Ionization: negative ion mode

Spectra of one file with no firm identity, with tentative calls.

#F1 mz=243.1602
59.0134 100 C2H3O2-
60.4594 4
60.6337 4
69.4964 34
78.7048 4
124.8636 4
175.1758 3
Assignment: Ion C13H23O4-, likely [M-H]- of C13H24O4; structure open.

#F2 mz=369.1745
79.9572 4
96.9600 100 HO4S-
369.1745 51 C19H29O5S- (precursor)
Assignment: Ion C19H29O5S-, likely [M-H]- of C19H30O5S; structure open.
Candidates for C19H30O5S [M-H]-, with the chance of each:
epiandrosterone sulfate, CC12CCC3C(CCC4CC(OS(=O)(=O)O)CCC43C)C1CCC2=O: 0.30
4-androsten-3beta,17beta-diol 17-sulfate, CC12CCC(O)C=C1CCC1C2CCC2(C)C(OS(=O)(=O)O)CCC12: 0.16
CC12CCCC1C1CC=C3CC(OS(=O)(=O)O)CC(O)C3(C)C1CC2: 0.04
CC12CCCC1C1CC=C3CCCC(O)(OS(=O)(=O)O)C3(C)C1CC2: 0.03
not listed: 0.47

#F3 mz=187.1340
59.0134 100 C2H3O2-
61.9879 7
68.9143 2
69.1010 1
99.9258 1
141.8681 20
159.8788 4
187.1337 4 C10H19O3- (precursor)
Assignment: [M-H]- of C10H20O3; a weak lead is 3-Hydroxydecanoic acid, CCCCCCCC(O)CC(=O)O or something close to it.
Candidates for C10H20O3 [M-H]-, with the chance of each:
3-Hydroxydecanoic acid, CCCCCCCC(O)CC(=O)O: 0.38
not listed: 0.62

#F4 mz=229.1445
57.0340 1
69.9937 1
165.1272 1
167.1440 68 C11H19O- (CH2O3 lost)
211.1339 100 C12H19O3- (H2O lost)
229.1444 78 C12H21O4- (precursor)
Assignment: [M-H]- of C12H22O4; a weak lead is Dodecanedioic acid, O=C(O)CCCCCCCCCCC(=O)O or something close to it.
Candidates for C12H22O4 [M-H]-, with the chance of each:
Dodecanedioic acid, O=C(O)CCCCCCCCCCC(=O)O: 0.56
not listed: 0.44

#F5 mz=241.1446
57.0339 4 C3H5O-
57.9164 4
69.9656 16
179.1440 75 C12H19O- (CH2O3 lost)
197.1550 22 C12H21O2- (CO2 lost)
223.1335 56 C13H19O3- (H2O lost)
241.1443 100 C13H21O4- (precursor)
Assignment: Tentatively the lipid FA 13:2;O2 (C13H22O4, [M-H]-).

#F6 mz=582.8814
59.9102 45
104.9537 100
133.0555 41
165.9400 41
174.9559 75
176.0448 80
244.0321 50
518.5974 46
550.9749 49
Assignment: Likely inorganic or metal-containing ion.

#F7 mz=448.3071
68.9055 6
74.0245 100 C2H4NO2-
386.3068 3
448.3069 41 C26H42NO5- (precursor)
Assignment: [M-H]- of C26H43NO5; a weak lead is Glycoursodeoxycholic acid, CC(CCC(=O)NCC(=O)O)C1CCC2C3C(O)CC4CC(O)CCC4(C)C3CCC12C or something close to it.
Candidates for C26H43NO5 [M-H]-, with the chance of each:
glycodeoxycholic acid, CC(CCC(=O)NCC(=O)O)C1CCC2C3CCC4CC(O)CCC4(C)C3CC(O)C12C: 0.30
Glycohyodeoxycholic acid, CC(CCC(=O)NCC(=O)O)C1CCC2C3CC(O)C4CC(O)CCC4(C)C3CCC12C: 0.09
Glycoursodeoxycholic acid, CC(CCC(=O)NCC(=O)O)C1CCC2C3C(O)CC4CC(O)CCC4(C)C3CCC12C: 0.08
CC(CCC(=O)O)C1CCC2C3C(O)CC4CC(OC(=O)CN)CCC4(C)C3CCC12C: 0.04
not listed: 0.49

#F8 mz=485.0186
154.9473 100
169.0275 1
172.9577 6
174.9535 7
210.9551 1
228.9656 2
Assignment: Likely inorganic or metal-containing ion.

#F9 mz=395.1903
68.9786 5
79.9570 4
96.9600 100 HO4S-
395.1898 19 C21H31O5S- (precursor)
Assignment: [M-H]- of C21H32O5S; a weak lead is pregnenolone sulfate, CC(=O)C1CCC2C3CC=C4CC(OS(=O)(=O)O)CCC4(C)C3CCC12C or something close to it.
Candidates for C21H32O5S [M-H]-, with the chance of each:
pregnenolone sulfate, CC(=O)C1CCC2C3CC=C4CC(OS(=O)(=O)O)CCC4(C)C3CCC12C: 0.41
not listed: 0.59

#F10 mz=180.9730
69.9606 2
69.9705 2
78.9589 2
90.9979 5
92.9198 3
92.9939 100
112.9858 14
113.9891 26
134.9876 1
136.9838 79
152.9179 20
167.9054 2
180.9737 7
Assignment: Likely inorganic or metal-containing ion.

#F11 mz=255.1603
57.0341 12 C3H5O-
59.0134 7 C2H3O2-
71.0134 2
71.0498 4
83.0502 2
85.0658 5 C5H9O-
97.0658 1
99.0813 2
115.0396 2
183.1387 1
193.1598 90 C13H21O- (CH2O3 lost)
195.1391 2
211.1706 5 C13H23O2- (CO2 lost)
219.8452 2
237.1497 100 C14H21O3- (H2O lost)
255.1600 62 C14H23O4- (precursor)
Assignment: Ion C14H23O4-, likely [M-H]- of C14H24O4; structure open. Class: Fatty Acyls.

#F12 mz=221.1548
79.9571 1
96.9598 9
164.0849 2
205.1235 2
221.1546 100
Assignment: Ion C14H21O2-, likely [M-H]- of C14H22O2; structure open.

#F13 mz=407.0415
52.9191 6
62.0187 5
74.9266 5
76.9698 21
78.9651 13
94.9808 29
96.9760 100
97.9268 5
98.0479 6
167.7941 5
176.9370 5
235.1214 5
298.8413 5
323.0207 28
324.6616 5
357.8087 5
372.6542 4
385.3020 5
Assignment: Likely inorganic or metal-containing ion.

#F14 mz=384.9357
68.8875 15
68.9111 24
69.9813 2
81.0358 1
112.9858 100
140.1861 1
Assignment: Likely inorganic or metal-containing ion.

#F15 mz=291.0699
69.1031 8
91.0191 2
92.0269 8
108.0218 19 C6H4O2-•
128.0634 1
139.9936 5
156.0584 5
184.0532 28 C12H8O2-•
248.0152 100 C12H8O4S-•
275.0709 2
291.0704 31 C15H15O4S- (precursor)
Assignment: [M-H]- of C15H16O4S; probably 4-((4-Isopropoxyphenyl)sulfonyl)phenol, CC(C)Oc1ccc(S(=O)(=O)c2ccc(O)cc2)cc1 or a near isomer. Class: Benzene and substituted derivatives.
Candidates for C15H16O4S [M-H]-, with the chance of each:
4-((4-Isopropoxyphenyl)sulfonyl)phenol, CC(C)Oc1ccc(S(=O)(=O)c2ccc(O)cc2)cc1: 0.37
not listed: 0.63

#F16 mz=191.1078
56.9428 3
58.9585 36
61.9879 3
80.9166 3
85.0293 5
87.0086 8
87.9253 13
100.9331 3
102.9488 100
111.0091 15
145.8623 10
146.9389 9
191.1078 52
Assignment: Tentative composition C12H15O2-. Much of the strong signal is not assigned to this ion.

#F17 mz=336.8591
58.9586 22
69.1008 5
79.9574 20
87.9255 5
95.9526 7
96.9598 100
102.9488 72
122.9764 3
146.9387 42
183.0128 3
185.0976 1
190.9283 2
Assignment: Likely inorganic or metal-containing ion.

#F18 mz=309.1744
79.9573 19
80.9650 1
95.9524 7
96.9602 100 HO4S-
122.9759 3
309.1755 53 C14H29O5S- (precursor)
Assignment: [M-H]- of C14H30O5S; probably C12-ae1s (tentative), CCCCCCCCCCCCOCCOS(=O)(=O)O or a near isomer.
Candidates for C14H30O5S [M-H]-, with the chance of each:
C12-ae1s (tentative), CCCCCCCCCCCCOCCOS(=O)(=O)O: 0.81
not listed: 0.19

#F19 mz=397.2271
68.9778 5
79.9574 24
95.9526 6
96.9602 100 HO4S-
122.9758 5 C2H3O4S-
397.2274 52 C18H37O7S- (precursor)
Assignment: [M-H]- of C18H38O7S; a weak lead is 2-[2-(2-dodecoxyethoxy)ethoxy]ethyl hydrogen sulfate, CCCCCCCCCCCCOCCOCCOCCOS(=O)(=O)O or something close to it.
Candidates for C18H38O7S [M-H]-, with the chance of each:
2-[2-(2-dodecoxyethoxy)ethoxy]ethyl hydrogen sulfate, CCCCCCCCCCCCOCCOCCOCCOS(=O)(=O)O: 0.59
not listed: 0.41
